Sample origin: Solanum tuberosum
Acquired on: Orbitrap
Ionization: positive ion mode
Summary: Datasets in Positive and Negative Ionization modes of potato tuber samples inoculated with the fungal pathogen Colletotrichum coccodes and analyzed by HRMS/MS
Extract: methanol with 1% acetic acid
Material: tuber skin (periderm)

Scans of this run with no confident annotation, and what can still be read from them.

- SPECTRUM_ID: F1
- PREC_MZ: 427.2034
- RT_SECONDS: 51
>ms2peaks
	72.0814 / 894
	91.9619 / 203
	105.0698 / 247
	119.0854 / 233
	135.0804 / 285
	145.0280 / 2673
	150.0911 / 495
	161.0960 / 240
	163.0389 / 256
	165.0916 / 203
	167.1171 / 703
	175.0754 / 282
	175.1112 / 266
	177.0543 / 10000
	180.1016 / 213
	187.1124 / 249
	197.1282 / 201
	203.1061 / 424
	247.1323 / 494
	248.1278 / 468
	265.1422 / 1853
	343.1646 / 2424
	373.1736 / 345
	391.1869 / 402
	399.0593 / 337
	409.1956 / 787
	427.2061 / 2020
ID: Small ions: 72.0814 C4H10N+. Ranked ion formulas (unconfirmed): C18H32N2NaO8+ 0.10.

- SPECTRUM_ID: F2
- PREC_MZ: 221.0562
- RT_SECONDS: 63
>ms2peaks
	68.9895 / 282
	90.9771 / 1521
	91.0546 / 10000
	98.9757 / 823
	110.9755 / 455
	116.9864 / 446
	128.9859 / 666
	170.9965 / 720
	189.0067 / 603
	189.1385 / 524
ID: Small ions: 91.0546 C7H7+. Ranked ion formulas (unconfirmed): C10H9N2O4+ 0.46.

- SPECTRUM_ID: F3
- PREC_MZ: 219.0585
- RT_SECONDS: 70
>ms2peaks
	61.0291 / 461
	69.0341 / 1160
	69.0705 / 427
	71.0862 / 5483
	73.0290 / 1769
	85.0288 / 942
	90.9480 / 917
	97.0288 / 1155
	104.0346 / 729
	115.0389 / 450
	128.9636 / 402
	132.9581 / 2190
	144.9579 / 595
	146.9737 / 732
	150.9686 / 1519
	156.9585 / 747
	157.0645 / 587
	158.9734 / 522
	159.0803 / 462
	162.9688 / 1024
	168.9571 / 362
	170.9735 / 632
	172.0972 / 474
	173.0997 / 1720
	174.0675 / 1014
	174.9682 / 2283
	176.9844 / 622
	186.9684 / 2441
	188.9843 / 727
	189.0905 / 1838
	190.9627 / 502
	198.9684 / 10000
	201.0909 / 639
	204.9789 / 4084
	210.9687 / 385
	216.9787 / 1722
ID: Small ions: 104.0346 C3H6NO3+.

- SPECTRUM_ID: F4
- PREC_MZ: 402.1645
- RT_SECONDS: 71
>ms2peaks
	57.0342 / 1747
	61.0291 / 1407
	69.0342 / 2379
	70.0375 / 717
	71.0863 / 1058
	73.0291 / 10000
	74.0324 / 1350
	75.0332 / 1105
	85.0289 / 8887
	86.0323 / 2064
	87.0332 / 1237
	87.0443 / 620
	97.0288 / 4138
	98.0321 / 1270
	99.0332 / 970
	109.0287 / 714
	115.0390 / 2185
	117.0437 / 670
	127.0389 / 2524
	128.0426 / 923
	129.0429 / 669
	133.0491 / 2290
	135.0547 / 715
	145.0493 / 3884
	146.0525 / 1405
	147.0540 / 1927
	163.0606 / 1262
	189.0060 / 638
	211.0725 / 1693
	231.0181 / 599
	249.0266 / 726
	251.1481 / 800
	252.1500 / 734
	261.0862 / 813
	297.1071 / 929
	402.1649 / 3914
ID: C18H25N3NaO6+; most likely C18H25N3O6 as [M+Na]+. No structure assigned. Another ion of the same compound would help confirm this.
Fragment ions: 57.0342 C3H5O+; 61.0291 C2H5O2+; 69.0342 C4H5O+; 71.0863 C5H11+; 73.0291 C3H5O2+; 85.0289 C4H5O2+; 87.0443 C4H7O2+; 97.0288 C5H5O2+; 109.0287 C6H5O2+; 115.0390 C5H7O3+; 127.0389 C6H7O3+; 133.0491 C5H9O4+; 145.0493 C6H9O4+; 147.0540 C6H8N2NaO+; 163.0606 C6H11O5+; 252.1500 C16H18N3+; 402.1649 precursor

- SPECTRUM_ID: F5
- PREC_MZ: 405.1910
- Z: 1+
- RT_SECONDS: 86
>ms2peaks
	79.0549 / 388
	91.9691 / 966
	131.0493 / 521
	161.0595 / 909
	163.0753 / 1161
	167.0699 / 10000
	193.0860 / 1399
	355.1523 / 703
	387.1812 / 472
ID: C22H29O7+; most likely C22H28O7 as [M+H]+. No structure assigned.
Possible structures (probability): COc1cc(CCC(=O)CC(O)CCc2cc(OC)c(O)c(OC)c2)ccc1O as [M+H]+, p=0.30; COc1cc(CCC2CC(O)CC(c3cc(OC)c(O)c(OC)c3)O2)ccc1O as [M+H]+, p=0.09; 5,5'-Dimethoxysecoisolariciresinol, COc1cc(CC(CO)C(CO)Cc2cc(OC)c(O)c(OC)c2)cc(OC)c1O as [M+H-H2O]+, p=0.04; none of these, p=0.57
Fragment ions: 131.0493 C9H7O+; 161.0595 C10H9O2+; 163.0753 C10H11O2+; 167.0699 C9H11O3+; 193.0860 C11H13O3+; 387.1812 C22H27O6+ (H2O lost)

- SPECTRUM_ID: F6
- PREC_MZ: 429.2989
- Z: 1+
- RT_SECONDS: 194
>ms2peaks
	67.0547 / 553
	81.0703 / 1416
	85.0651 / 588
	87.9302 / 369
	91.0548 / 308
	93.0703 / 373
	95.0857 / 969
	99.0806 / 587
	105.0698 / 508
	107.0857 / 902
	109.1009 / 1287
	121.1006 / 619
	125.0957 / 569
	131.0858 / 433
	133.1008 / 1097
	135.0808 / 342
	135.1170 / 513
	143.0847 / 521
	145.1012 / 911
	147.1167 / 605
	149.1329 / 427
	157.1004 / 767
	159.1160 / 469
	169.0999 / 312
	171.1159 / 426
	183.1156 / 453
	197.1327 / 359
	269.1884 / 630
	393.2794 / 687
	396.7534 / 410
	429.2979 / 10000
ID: C27H41O4+; most likely C27H40O4 as [M+H]+. No structure assigned. This scan alone may not settle the call.
Possible structures for C27H40O4 [M+H]+ (probability): CC(=O)OC1CC2C3(C)CCCC(C)(C)C3CCC2(C)C2CC=C(C=O)C(C=O)C12C, p=0.05; 9-Dehydrohecogenin, CC1CCC2(OC1)OC1CC3C4CCC5CC(O)CCC5(C)C4=CC(=O)C3(C)C1C2C, p=0.03; CC1CCC2(OC1)OC1CC3C4C(=O)C=C5CC(O)CCC5(C)C4CCC3(C)C1C2C, p=0.03; none of these, p=0.89
Fragment ions: 67.0547 C5H7+; 81.0703 C6H9+; 85.0651 C5H9O+; 91.0548 C7H7+; 93.0703 C7H9+; 95.0857 C7H11+; 99.0806 C6H11O+; 105.0698 C8H9+; 107.0857 C8H11+; 109.1009 C8H13+; 121.1006 C9H13+; 125.0957 C8H13O+; 131.0858 C10H11+; 133.1008 C10H13+; 135.0808 C9H11O+; 135.1170 C10H15+; 145.1012 C11H13+; 147.1167 C11H15+; 149.1329 C11H17+; 197.1327 C15H17+; 393.2794 C27H37O2+ (2 H2O lost); 429.2979 precursor

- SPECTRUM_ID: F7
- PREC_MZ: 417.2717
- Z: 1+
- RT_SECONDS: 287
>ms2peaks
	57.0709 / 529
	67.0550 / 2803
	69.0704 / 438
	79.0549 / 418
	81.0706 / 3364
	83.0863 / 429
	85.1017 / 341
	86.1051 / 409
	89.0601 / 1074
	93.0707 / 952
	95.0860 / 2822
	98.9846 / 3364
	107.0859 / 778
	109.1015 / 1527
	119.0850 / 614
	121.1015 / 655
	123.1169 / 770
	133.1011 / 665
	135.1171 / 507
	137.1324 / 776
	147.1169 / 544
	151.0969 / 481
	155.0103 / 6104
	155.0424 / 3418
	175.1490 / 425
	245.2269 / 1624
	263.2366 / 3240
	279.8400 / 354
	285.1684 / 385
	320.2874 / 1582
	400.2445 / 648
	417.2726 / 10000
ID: Mass differences fit NH3 to 400.2445. Small ions: 147.1169 C11H15+, 137.1324 C10H17+, 135.1171 C10H15+, 133.1011 C10H13+, 123.1169 C9H15+, 121.1015 C9H13+, 109.1015 C8H13+, 107.0859 C8H11+, 95.0860 C7H11+, 93.0707 C7H9+, 89.0601 C4H9O2+, 85.1017 C6H13+, 83.0863 C6H11+, 81.0706 C6H9+, 79.0549 C6H7+, 69.0704 C5H9+, 67.0550 C5H7+, 57.0709 C4H9+.
